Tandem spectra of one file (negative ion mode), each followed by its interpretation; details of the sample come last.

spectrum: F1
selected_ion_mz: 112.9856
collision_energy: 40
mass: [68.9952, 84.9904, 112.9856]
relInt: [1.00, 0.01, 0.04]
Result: [M-H]- of C2HF3O2, probably Trifluoroacetic acid, O=C(O)C(F)(F)F. Likely class: Carboxylic acids and derivatives. Estimated probability 0.81. Eluted at 633 s.
Assigned peaks: 112.9856 precursor | 68.9952 CF3-
Structure candidates for C2HF3O2 [M-H]-, most likely first: Trifluoroacetic acid, O=C(O)C(F)(F)F: 0.81 | not listed: 0.19

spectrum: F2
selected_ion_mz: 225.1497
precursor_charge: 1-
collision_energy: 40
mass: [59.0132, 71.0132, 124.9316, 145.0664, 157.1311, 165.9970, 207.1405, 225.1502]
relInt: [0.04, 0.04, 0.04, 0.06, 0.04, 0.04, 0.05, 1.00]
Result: Tentative composition C13H21O3-. Eluted at 639 s.

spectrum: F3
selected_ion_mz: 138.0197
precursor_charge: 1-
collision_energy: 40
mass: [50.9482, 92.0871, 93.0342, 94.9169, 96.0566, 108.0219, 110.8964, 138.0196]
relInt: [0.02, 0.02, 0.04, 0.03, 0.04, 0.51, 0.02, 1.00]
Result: Composition C6H4NO3-; not identified further. A better scan would help confirm this. Eluted at 624 s.

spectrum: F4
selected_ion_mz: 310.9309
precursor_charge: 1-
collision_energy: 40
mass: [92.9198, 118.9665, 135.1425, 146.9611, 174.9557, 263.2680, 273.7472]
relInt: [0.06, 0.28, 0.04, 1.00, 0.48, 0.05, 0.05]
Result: Likely inorganic or metal-containing ion. A better scan would help confirm this. Estimated probability 0.78. Eluted at 637 s.

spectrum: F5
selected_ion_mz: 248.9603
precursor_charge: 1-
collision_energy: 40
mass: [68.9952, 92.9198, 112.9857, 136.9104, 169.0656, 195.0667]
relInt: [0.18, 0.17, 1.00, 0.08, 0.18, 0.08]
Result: Likely inorganic or metal-containing ion. Estimated probability 0.80. Eluted at 632 s.

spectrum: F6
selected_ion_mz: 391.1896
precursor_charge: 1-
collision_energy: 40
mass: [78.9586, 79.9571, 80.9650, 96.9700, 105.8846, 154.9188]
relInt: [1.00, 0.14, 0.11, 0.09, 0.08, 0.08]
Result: Tentative composition C18H32O7P-. Estimated probability 0.67. Eluted at 629 s.
Assigned peaks: 96.9700 H2O4P- | 78.9586 O3P-

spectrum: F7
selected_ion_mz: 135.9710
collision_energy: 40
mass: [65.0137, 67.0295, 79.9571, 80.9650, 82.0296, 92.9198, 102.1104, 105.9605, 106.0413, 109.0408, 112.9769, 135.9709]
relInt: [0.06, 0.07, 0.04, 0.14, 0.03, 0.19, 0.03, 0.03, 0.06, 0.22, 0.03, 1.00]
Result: C2H2NO4S-; most likely C2H3NO4S as [M-H]-. No structure assigned. Eluted at 630 s.

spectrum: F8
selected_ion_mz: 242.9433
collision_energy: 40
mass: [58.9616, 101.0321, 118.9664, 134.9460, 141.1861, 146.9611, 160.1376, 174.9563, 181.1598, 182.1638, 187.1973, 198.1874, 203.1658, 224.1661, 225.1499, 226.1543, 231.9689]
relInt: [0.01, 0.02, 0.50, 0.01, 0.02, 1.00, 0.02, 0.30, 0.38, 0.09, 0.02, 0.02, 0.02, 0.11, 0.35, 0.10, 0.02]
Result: Likely inorganic or metal-containing ion. A better scan would help confirm this. Estimated probability 0.78. The spectrum may be mixed. Eluted at 634 s.

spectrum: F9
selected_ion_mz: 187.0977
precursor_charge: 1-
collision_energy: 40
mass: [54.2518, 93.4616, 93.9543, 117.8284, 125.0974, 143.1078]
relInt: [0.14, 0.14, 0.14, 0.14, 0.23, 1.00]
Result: Composition C9H15O4-; not identified further. Estimated probability 0.99. Eluted at 638 s.
Assigned peaks: 143.1078 C8H15O2- | 125.0974 C8H13O-

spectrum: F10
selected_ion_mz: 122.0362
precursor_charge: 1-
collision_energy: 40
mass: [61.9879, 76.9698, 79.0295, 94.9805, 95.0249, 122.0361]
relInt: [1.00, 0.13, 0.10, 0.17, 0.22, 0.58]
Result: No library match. No confident formula. Neutral losses: HCN to 95.0249, HNCO to 79.0295. Eluted at 624 s.

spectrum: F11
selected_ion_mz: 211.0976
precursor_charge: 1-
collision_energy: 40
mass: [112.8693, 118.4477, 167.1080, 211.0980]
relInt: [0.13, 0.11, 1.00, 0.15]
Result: C11H15O4-; most likely C11H16O4 as [M-H]-. No structure assigned. A better scan would help confirm this. Estimated probability 0.78. Eluted at 625 s.
Assigned peaks: 211.0980 precursor | 167.1080 C10H15O2-

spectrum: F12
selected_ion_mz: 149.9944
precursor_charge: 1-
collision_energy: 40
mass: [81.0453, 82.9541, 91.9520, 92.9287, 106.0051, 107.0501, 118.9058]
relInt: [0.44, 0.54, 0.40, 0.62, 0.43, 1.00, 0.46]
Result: Likely inorganic or metal-containing ion. A better scan would help confirm this. Estimated probability 0.78. Eluted at 632 s.

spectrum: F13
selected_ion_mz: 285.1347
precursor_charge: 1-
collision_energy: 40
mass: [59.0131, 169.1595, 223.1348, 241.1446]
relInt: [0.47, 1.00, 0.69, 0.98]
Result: Tentative composition C14H21O6-. Estimated probability 0.79. Eluted at 626 s.
Assigned peaks: 241.1446 C13H21O4- | 223.1348 C13H19O3- | 169.1595 C11H21O- | 59.0131 C2H3O2-

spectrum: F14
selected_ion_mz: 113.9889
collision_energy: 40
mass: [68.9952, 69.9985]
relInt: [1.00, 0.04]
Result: [M-H]- of C2HF3O2, probably Trifluoroacetic acid, O=C(O)C(F)(F)F. Likely class: Carboxylic acids and derivatives. What was isolated is the M+1 isotope of that ion. Estimated probability 0.77. Eluted at 632 s.

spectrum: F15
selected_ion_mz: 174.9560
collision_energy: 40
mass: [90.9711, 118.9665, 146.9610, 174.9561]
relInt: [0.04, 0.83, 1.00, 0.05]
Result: Probably not a sample metabolite as such: calcium adduct ion, CaC3H3O6-. Estimated probability 0.89. Eluted at 637 s.

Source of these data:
Organism: Canis lupus familiaris
MS platform: Thermo Q Exactive Orbitrap
Material: serum
This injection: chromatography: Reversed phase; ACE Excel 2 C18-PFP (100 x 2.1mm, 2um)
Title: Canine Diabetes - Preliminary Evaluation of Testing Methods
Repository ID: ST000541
